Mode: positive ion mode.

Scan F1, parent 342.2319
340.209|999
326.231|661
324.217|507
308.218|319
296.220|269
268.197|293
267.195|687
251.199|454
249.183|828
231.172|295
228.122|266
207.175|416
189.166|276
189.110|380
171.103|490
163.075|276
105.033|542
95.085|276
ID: Tentative composition C18H32NO5+. Retention time: 188 s.
Peaks: 324.217 C18H30NO4+ loss of H2O; 296.220 C17H30NO3+ loss of CH2O2; 267.195 C16H27O3+ loss of C2H5NO2; 251.199 C16H27O2+ loss of C2H5NO3; 249.183 C16H25O2+ loss of C2H7NO3; 231.172 C16H23O+; 228.122 C11H18NO4+; 207.175 C14H23O+; 189.110 C9H17O4+; 163.075 C10H11O2+; 105.033 C7H5O+; 95.085 C7H11+

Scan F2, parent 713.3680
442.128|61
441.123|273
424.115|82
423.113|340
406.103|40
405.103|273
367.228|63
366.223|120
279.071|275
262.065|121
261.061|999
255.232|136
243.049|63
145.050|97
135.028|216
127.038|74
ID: Tentative composition C32H57O17+. Retention time: 266 s.
Peaks: 441.123 C16H25O14+; 423.113 C16H23O13+; 279.071 C10H15O9+; 261.061 C10H13O8+; 255.232 C16H31O2+; 243.049 C10H11O7+; 145.050 C6H9O4+; 135.028 C4H7O5+; 127.038 C6H7O3+

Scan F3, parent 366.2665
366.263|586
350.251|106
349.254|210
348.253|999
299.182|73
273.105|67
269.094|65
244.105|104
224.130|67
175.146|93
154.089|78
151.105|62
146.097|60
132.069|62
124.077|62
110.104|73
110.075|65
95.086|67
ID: Tentative composition C21H36NO4+. This scan alone may not settle the call. Retention time: 297 s.
Peaks: 366.263 precursor; 348.253 C21H34NO3+ loss of H2O; 175.146 C13H19+; 146.097 C10H12N+; 95.086 C7H11+

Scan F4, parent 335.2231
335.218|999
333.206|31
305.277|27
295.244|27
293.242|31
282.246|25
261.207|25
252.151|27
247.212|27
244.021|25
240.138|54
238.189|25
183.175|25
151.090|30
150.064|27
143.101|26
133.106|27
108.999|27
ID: Tentative composition C20H31O4+. This scan alone may not settle the call. Retention time: 313 s.

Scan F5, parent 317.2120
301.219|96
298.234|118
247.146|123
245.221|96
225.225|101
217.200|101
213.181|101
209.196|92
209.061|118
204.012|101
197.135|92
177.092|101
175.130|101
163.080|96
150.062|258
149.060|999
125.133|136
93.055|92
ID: Tentative composition C20H29O3+. This scan alone may not settle the call. Retention time: 361 s.
Peaks: 247.146 C19H19+ loss of CH10O3; 177.092 C11H13O2+; 175.130 C9H19O3+; 149.060 C9H9O2+; 125.133 C9H17+; 93.055 C3H9O3+

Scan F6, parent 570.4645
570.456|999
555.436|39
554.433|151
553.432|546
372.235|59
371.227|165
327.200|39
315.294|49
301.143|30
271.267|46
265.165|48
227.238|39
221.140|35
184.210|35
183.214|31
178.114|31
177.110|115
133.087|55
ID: Tentative composition C29H64NO9+. Retention time: 397 s.
Peaks: 570.456 precursor; 553.432 C29H61O9+ loss of NH3; 371.227 C16H35O9+; 327.200 C14H31O8+; 265.165 C12H25O6+; 227.238 C15H31O+; 177.110 C8H17O4+; 133.087 C6H13O3+
Candidates for C29H60O9 [M+NH4]+, with the chance of each: 0.28 CCCCCCCCCCCCCOCCOCCOCCOCCOCCOCCOCCOCCO; 0.04 CC(C)CCCCCCCCCCOCCOCCOCCOCCOCCOCCOCCOCCO; 0.68 none of these

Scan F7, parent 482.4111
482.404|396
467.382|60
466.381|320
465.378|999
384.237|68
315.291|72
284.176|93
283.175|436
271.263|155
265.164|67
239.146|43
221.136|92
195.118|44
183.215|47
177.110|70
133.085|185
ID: Likely formula C25H52O7 ([M+NH4]+, ion C25H56NO7+). Likely class: Organooxygen compounds. Retention time: 399 s.
Peaks: 482.404 precursor; 465.378 C25H53O7+ loss of NH3; 283.175 C12H27O7+; 265.164 C12H25O6+; 239.146 C10H23O6+
Candidates for C25H52O7 [M+NH4]+, with the chance of each: 0.33 CCCCCCCCCCCCCOCCOCCOCCOCCOCCOCCO; 0.15 CC(C)CCCCCCCCCCOCCOCCOCCOCCOCCOCCO; 0.52 none of these

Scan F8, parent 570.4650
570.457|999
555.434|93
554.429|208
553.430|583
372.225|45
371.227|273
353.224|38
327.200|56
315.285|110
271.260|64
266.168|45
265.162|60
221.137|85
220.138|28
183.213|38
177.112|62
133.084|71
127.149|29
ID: Tentative composition C29H64NO9+. Retention time: 400 s.
Peaks: 570.457 precursor; 554.429 C28H60NO9+ loss of CH4; 553.430 C29H61O9+ loss of NH3; 371.227 C16H35O9+; 327.200 C14H31O8+; 271.260 C17H35O2+; 265.162 C12H25O6+; 221.137 C10H21O5+; 177.112 C8H17O4+; 133.084 C6H13O3+; 127.149 C9H19+

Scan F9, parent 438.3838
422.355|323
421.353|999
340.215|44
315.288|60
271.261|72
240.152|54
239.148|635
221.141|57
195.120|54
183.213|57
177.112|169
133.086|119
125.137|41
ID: Likely formula C23H48O6 ([M+NH4]+, ion C23H52NO6+). Likely class: Organooxygen compounds. Retention time: 401 s.
Peaks: 421.353 C23H49O6+ loss of NH3; 239.148 C10H23O6+; 195.120 C8H19O5+
Candidates for C23H48O6 [M+NH4]+, with the chance of each: 0.14 2-[2-[2-[2-(2-tridecoxyethoxy)ethoxy]ethoxy]ethoxy]ethanol, CCCCCCCCCCCCCOCCOCCOCCOCCOCCO; 0.04 CC(C)CCCCCCCCCCOCCOCCOCCOCCOCCO; 0.82 none of these

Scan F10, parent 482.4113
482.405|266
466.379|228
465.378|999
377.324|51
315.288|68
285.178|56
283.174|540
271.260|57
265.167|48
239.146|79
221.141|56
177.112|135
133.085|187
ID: Likely formula C25H52O7 ([M+NH4]+, ion C25H56NO7+). Likely class: Organooxygen compounds. Retention time: 403 s.
Peaks: 482.405 precursor; 465.378 C25H53O7+ loss of NH3; 377.324 C21H45O5+; 283.174 C12H27O7+; 239.146 C10H23O6+
Candidates for C25H52O7 [M+NH4]+, with the chance of each: 0.33 CCCCCCCCCCCCCOCCOCCOCCOCCOCCOCCO; 0.15 CC(C)CCCCCCCCCCOCCOCCOCCOCCOCCOCCO; 0.52 none of these

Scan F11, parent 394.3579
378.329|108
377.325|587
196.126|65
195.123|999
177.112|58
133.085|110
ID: Likely formula C21H44O5 ([M+NH4]+, ion C21H48NO5+). Retention time: 408 s.
Peaks: 377.325 C21H45O5+ loss of NH3; 195.123 C8H19O5+
Candidates for C21H44O5 [M+NH4]+, with the chance of each: 0.10 2-[2-[2-(2-tridecoxyethoxy)ethoxy]ethoxy]ethanol, CCCCCCCCCCCCCOCCOCCOCCOCCO; 0.90 none of these

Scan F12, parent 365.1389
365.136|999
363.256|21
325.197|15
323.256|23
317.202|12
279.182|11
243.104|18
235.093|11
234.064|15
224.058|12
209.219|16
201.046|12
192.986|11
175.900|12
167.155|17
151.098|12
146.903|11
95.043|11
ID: The ion is C20H22NaO5+. Another ion of the same compound would help confirm this. Retention time: 436 s.

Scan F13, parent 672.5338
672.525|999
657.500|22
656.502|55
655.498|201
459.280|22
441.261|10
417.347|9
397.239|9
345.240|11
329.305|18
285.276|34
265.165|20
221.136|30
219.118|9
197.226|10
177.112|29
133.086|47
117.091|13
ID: Tentatively CCCCCCCCCCCCCCOCCOCCOCCOCCOCCOCCOCCOCCOCCOCCO or a related isomer (C34H70O11, [M+NH4]+). Retention time: 436 s.
Peaks: 672.525 precursor; 655.498 C34H71O11+ loss of NH3; 459.280 C20H43O11+; 345.240 C22H33O3+; 329.305 C20H41O3+; 285.276 C18H37O2+; 265.165 C12H25O6+; 221.136 C10H21O5+; 219.118 C17H15+; 197.226 C14H29+; 177.112 C8H17O4+; 133.086 C6H13O3+; 117.091 C6H13O2+
Candidates for C34H70O11 [M+NH4]+, with the chance of each: 0.53 CCCCCCCCCCCCCCOCCOCCOCCOCCOCCOCCOCCOCCOCCOCCO; 0.47 none of these

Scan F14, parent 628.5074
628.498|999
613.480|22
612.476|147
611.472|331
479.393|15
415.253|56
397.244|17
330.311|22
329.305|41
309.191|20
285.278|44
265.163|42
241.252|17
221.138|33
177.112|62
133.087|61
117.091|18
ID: Tentatively CCCCCCCCCCCCCCOCCOCCOCCOCCOCCOCCOCCOCCOCCO or a related isomer (C32H66O10, [M+NH4]+). Likely class: Organooxygen compounds. Retention time: 437 s.
Peaks: 628.498 precursor; 611.472 C32H67O10+ loss of NH3; 479.393 C26H55O7+; 415.253 C18H39O10+; 329.305 C20H41O3+; 309.191 C14H29O7+; 285.278 C18H37O2+; 265.163 C12H25O6+; 241.252 C16H33O+; 221.138 C10H21O5+; 177.112 C8H17O4+; 133.087 C6H13O3+; 117.091 C6H13O2+
Candidates for C32H66O10 [M+NH4]+, with the chance of each: 0.51 CCCCCCCCCCCCCCOCCOCCOCCOCCOCCOCCOCCOCCOCCO; 0.49 none of these

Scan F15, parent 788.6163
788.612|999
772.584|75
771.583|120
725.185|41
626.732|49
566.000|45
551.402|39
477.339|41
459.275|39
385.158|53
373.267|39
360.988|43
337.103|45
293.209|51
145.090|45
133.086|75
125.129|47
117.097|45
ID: Tentative composition C40H86NO13+. This scan alone may not settle the call. Retention time: 472 s.

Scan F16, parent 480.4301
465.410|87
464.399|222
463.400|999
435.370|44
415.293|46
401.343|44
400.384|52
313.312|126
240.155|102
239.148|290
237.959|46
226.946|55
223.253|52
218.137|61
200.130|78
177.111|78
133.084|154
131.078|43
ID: Likely formula C26H54O6 ([M+NH4]+, ion C26H58NO6+). Likely class: Organooxygen compounds. Retention time: 481 s.
Peaks: 463.400 C26H55O6+ loss of NH3; 435.370 C24H51O6+ loss of C2H7N; 239.148 C10H23O6+; 218.137 C10H20NO4+
Candidates for C26H54O6 [M+NH4]+, with the chance of each: 0.48 2-[2-[2-[2-(2-hexadecoxyethoxy)ethoxy]ethoxy]ethoxy]ethanol, CCCCCCCCCCCCCCCCOCCOCCOCCOCCOCCO; 0.52 none of these

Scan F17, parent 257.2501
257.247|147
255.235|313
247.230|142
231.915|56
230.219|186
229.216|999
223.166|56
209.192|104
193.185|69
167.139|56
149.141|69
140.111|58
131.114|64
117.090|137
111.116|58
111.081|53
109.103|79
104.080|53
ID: Tentatively Ethyl myristate, CCCCCCCCCCCCCC(=O)OCC or a related isomer (C16H32O2, [M+H]+). Likely class: Fatty Acyls. Retention time: 499 s.
Peaks: 257.247 precursor; 229.216 C14H29O2+ loss of C2H4; 117.090 C6H13O2+; 111.116 C8H15+; 111.081 C7H11O+
Candidates for C16H32O2 [M+H]+, with the chance of each: 0.21 Ethyl myristate, CCCCCCCCCCCCCC(=O)OCC; 0.79 none of these

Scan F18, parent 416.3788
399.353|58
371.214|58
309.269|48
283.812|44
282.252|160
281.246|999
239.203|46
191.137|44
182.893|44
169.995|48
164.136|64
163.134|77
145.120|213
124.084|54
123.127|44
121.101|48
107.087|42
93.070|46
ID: Likely formula C24H46O4 ([M+NH4]+, ion C24H50NO4+). Some main peaks are unassigned, so the spectrum may be mixed. Retention time: 520 s.

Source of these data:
Organism or sample type: Homo sapiens
Acquired on: maXis
Study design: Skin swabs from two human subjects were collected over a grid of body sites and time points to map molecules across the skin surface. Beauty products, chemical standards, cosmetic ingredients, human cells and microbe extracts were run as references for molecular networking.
This injection: material: skin swab
Project: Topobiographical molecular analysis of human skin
